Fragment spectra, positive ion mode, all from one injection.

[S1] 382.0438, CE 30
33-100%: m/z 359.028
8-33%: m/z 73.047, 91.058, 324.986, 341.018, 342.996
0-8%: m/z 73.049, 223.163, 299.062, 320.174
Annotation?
Reads as siloxane background ion. It comes off at 7.5 min.

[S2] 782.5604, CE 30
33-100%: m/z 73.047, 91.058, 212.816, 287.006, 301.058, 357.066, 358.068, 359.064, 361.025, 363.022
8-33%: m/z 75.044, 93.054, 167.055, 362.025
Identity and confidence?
Low-mass fragments fit 93.054 C3H9O3+, 75.044 C3H7O2+. The spectrum may be mixed. It comes off at 7.5 min.

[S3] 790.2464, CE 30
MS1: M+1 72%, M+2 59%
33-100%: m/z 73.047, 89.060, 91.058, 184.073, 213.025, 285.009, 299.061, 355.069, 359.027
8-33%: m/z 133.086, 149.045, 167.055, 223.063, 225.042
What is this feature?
Reads as siloxane background ion. It comes off at 7.5 min.

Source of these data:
Instrument: Thermo Q Exactive HF-X Orbitrap
Preparation in this study: Plasma fractionated by FPLC (Superose 6); lipids extracted with MTBE/methanol/water with SPLASH internal standard; reversed-phase C30 LC-MS, Q Exactive HF-X, polarity switching, 200-1400 m/z.
Study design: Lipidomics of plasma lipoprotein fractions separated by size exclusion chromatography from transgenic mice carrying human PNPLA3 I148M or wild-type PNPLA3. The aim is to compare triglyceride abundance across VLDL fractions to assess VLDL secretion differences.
Run type: pooled QC
Method: reversed phase C30, polarity switching
Run details: sec fraction: QC Pool; chromatography: Reversed phase; Thermo Accucore C30 (150 x 2.1 mm, 2.6 µm)
Data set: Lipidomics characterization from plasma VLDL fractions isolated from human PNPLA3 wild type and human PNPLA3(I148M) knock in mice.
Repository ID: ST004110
